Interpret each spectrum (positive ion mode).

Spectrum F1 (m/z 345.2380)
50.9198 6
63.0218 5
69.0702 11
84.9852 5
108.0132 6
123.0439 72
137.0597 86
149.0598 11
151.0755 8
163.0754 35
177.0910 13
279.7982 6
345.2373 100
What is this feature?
Formula candidates: C20H34NaO3+, score 0.14. Low-mass fragments fit 69.0702 C5H9+. Retention 6.9 min.

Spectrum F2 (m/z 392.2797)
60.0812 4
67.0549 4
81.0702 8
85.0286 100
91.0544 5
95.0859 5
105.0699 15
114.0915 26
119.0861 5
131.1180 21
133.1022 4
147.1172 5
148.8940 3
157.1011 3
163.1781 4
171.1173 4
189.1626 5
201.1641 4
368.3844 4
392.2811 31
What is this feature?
Best ion formula, uncertain: C23H38NO4+. Retention 5.6 min.
Peak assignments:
392.2811: C23H38NO4+ precursor
147.1172: C11H15+
119.0861: C9H11+
114.0915: C6H12NO+
105.0699: C8H9+
95.0859: C7H11+
91.0544: C7H7+
85.0286: C4H5O2+
81.0702: C6H9+
60.0812: C3H10N+

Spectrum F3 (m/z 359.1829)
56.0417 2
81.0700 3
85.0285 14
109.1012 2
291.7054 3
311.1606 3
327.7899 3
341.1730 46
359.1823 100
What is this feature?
C19H28NaO5+; most likely C19H28O5 as [M+Na]+. No structure assigned. Retention 5.5 min.
Peak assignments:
359.1823: C19H28NaO5+ precursor
341.1730: C19H26NaO4+
311.1606: C18H24NaO3+
109.1012: C8H13+
85.0285: C4H5O2+
81.0700: C6H9+

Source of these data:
Species: Mus musculus
Mass spectrometer: Q Exactive
Preparation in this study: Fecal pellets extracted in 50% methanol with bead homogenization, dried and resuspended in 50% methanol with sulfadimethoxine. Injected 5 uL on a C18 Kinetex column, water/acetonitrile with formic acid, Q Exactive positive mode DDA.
Treatment: heat-killed Mycobacterium vaccae immunization (vs vehicle)
Strain: C57BL/6N
Time: day 48
Social defeat: SHC
Setting: normal light:dark cycle
Latitude and longitude as deposited: 40.10 N, 107.25 W
Material: feces
Method: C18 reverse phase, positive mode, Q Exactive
Project: ONR Primary - Stool
